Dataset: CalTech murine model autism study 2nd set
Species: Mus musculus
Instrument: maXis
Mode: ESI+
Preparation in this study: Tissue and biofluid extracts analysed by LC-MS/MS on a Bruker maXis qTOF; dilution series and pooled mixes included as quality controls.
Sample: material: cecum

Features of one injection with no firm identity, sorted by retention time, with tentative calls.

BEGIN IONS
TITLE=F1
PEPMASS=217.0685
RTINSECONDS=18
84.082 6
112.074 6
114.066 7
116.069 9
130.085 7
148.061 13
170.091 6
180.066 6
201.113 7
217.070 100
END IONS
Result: No confident formula. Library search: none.

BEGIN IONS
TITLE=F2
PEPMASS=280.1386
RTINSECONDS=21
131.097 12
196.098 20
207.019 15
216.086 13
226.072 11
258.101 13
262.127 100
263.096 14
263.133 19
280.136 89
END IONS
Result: Losses from the precursor: H2O to 262.127. Candidate ion formulas, none certain: C11H22NO7+ (score 0.69, explains 29%); C15H22NO2S+ (score 0.26, explains 41%). If right, neutral C11H21NO7, [M+H]+. Under C11H22NO7+: main product ions: 262.127 C11H20NO6+, 216.086 C9H14NO5+, 196.098 C10H14NO3+. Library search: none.

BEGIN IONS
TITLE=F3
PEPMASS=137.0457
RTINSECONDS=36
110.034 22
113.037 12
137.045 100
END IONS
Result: Composition C5H5N4O+; not identified further. A better scan would help confirm this.

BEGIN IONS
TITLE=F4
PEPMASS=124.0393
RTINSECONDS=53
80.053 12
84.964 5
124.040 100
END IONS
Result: Ion formula probably C6H6NO2+. A better scan would help confirm this.

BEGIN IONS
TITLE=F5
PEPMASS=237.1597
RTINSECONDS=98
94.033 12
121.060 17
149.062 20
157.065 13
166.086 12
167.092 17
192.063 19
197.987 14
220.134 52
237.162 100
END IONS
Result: Ion C13H21N2O2+, likely [M+H]+ of C13H20N2O2; structure open.

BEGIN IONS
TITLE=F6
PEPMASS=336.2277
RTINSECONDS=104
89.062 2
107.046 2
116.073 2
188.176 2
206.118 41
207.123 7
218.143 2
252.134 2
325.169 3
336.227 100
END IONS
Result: Ion C18H30N3O3+, likely [M+H]+ of C18H29N3O3; structure open. A better scan would help confirm this.
Peak formulas, by exact mass: 107.046 C2H7N2O3+; 188.176 C9H22N3O+; 206.118 C12H16NO2+; 252.134 C12H18N3O3+; 336.227 C18H30N3O3+ (precursor)
Structure candidates for C18H29N3O3 [M+H]+, most likely first: CC(=O)NCCCCNCCCNC(=O)CCc1ccc(O)cc1 (in silico), p=18%; other, p=82%

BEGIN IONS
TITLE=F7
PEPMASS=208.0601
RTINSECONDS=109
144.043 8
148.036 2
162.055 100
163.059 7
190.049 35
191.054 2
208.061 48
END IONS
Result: Ion C10H10NO4+, likely [M+H]+ of C10H9NO4; structure open. A better scan would help confirm this.
Peak formulas, by exact mass: 162.055 C9H8NO2+; 208.061 C10H10NO4+ (precursor)

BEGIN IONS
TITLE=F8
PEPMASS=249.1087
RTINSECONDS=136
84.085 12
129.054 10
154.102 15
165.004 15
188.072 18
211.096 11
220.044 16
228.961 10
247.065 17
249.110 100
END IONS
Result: Ion formula probably C12H18NaO4+. This ion alone may not settle the call.

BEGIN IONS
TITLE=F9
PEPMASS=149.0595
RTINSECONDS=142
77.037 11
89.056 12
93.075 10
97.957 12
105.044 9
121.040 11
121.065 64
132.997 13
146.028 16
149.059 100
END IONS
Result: Ion C9H9O2+, likely [M+H]+ of C9H8O2; structure open.

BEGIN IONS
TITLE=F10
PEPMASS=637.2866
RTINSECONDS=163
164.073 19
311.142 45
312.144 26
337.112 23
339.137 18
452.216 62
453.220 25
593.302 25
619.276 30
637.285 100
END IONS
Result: Ion C33H41N4O9+, likely [M+H]+ of C33H40N4O9; structure open. A better scan would help confirm this.
Peak formulas, by exact mass: 312.144 C15H22NO6+; 339.137 C24H19O2+; 593.302 C32H41N4O7+; 619.276 C33H39N4O8+; 637.285 C33H41N4O9+ (precursor)

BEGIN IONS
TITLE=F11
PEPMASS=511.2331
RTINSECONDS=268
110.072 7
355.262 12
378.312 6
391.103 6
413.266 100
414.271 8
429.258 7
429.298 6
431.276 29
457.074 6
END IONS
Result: Ion C24H40NaO8S+, likely [M+Na]+ of C24H40O8S; structure open.
Peak formulas, by exact mass: 413.266 C24H38NaO4+; 431.276 C24H40NaO5+

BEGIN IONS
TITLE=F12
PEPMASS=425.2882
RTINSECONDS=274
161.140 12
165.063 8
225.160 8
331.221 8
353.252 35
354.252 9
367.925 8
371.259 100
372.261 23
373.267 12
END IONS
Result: Ion C24H41O6+, likely [M+H]+ of C24H40O6; structure open.
Peak formulas, by exact mass: 371.259 C24H35O3+
Structure candidates for C24H40O6 [M+H]+, most likely first: CC(CCC(=O)O)C1CCC2C3C(O)C(O)C4CC(O)CCC4(C)C3CC(O)C12C, p=7%; CC(CCC(=O)O)C1CCC2C3C(O)C(O)C4CC(O)C(O)CC4(C)C3CCC12C, p=3%; other, p=90%

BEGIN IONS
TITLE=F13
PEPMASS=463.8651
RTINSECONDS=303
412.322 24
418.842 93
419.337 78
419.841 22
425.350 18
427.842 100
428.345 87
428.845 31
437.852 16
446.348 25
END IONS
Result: Losses from the precursor: 2 H2O to 427.842, CH3NO to 418.842. No confident formula. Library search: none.

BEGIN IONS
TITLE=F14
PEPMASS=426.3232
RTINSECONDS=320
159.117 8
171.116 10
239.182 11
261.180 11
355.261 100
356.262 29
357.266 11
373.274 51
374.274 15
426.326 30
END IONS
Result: Tentatively cholic acid, CC(CCC(=O)O)C1CCC2C3C(O)CC4CC(O)CCC4(C)C3CC(O)C12C or a related isomer (C24H40O5, [M+NH4]+).
Peak formulas, by exact mass: 159.117 C12H15+; 171.116 C13H15+; 355.261 C24H35O2+; 373.274 C24H37O3+; 426.326 C24H44NO5+ (precursor)
Structure candidates for C24H40O5 [M+NH4]+, most likely first: cholic acid, CC(CCC(=O)O)C1CCC2C3C(O)CC4CC(O)CCC4(C)C3CC(O)C12C, p=10%; 1,3,12-Trihydroxycholan-24-oic acid, CC(CCC(=O)O)C1CCC2C3CCC4CC(O)CC(O)C4(C)C3CC(O)C12C, p=7%; 1beta,3alpha,7alpha-Trihydroxy-5beta-cholan-24-oic Acid, CC(CCC(=O)O)C1CCC2C3C(O)CC4CC(O)CC(O)C4(C)C3CCC12C, p=5%; avicholic acid, CC(CCC(=O)O)C1C(O)CC2C3C(O)CC4CC(O)CCC4(C)C3CCC21C, p=4%; other, p=74%

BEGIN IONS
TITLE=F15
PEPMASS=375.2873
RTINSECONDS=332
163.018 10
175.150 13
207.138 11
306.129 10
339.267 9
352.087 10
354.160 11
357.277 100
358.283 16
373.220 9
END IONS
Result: Composition C24H39O3+; not identified further. A better scan would help confirm this.
Peak formulas, by exact mass: 207.138 C13H19O2+; 339.267 C24H35O+; 357.277 C24H37O2+

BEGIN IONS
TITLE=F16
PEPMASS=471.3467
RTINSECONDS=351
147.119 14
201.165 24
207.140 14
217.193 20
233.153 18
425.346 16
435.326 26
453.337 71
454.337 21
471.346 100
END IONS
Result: Ion C30H47O4+, likely [M+H]+ of C30H46O4; structure open.

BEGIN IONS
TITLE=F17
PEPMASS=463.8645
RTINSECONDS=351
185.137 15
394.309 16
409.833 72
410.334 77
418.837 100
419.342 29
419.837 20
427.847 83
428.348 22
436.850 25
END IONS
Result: Losses from the precursor: 3 H2O to 409.833. No confident formula. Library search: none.

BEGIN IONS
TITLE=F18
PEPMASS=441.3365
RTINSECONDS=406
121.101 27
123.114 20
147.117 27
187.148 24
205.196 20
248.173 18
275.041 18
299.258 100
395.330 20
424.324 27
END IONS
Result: Composition C29H45O3+; not identified further.

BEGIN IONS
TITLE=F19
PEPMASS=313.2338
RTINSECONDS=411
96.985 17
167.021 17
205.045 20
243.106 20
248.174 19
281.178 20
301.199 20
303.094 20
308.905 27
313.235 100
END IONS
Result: No confident formula. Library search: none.

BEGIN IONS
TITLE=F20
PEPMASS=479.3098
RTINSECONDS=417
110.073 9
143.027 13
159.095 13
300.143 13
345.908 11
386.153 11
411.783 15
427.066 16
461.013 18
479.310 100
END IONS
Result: Ion formula probably C26H43N2O6+. A better scan would help confirm this.

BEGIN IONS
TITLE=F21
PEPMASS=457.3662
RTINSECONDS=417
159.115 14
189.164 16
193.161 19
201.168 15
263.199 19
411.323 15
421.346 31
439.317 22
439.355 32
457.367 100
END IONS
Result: Ion formula probably C30H49O3+.
Peak formulas, by exact mass: 189.164 C14H21+; 263.199 C17H27O2+; 411.323 C28H43O2+; 421.346 C30H45O+; 439.355 C30H47O2+; 457.367 C30H49O3+ (precursor)

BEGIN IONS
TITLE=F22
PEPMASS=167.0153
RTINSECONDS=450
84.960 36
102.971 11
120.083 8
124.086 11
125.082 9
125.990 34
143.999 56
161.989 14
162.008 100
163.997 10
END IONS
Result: Probably not a sample metabolite as such: manganese adduct ion, MnC6H10NO+.

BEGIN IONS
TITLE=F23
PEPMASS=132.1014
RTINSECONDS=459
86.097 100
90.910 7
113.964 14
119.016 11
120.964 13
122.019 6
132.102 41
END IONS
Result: Tentatively Leucine, CC(C)CC(N)C(=O)O or a related isomer (C6H13NO2, [M+H]+). A better scan would help confirm this.
Peak formulas, by exact mass: 86.097 C5H12N+; 132.102 C6H14NO2+ (precursor)
Structure candidates for C6H13NO2 [M+H]+, most likely first: Leucine, CC(C)CC(N)C(=O)O, p=54%; Isoleucine, CCC(C)C(N)C(=O)O, p=7%; other, p=39%

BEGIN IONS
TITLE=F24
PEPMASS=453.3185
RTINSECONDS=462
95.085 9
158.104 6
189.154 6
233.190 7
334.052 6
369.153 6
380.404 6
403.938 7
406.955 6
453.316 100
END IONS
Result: Tentatively Sorbitan stearate, CCCCCCCCCCCCCCCCCC(=O)OCC(O)C1OCC(O)C1O or a related isomer (C24H46O6, [M+Na]+).

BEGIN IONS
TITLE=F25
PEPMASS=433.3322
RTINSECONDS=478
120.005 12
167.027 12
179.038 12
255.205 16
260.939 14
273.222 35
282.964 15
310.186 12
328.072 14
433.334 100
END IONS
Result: Composition C27H45O4+; not identified further. Much of the strong signal is not assigned to this ion.

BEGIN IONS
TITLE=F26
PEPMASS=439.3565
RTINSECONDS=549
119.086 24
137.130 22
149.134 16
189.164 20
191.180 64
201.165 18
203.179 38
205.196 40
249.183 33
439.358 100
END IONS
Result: Composition C30H47O2+; not identified further.

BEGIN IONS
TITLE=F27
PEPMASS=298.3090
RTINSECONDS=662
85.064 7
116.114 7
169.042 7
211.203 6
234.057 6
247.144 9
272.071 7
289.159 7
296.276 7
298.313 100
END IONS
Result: Ion formula probably C19H40NO+. A better scan would help confirm this.

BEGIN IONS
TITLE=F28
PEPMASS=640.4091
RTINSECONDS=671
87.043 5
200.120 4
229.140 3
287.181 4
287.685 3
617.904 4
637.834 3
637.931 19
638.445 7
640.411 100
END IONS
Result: Low-mass fragments fit 87.043 C4H7O2+. No confident formula. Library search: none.
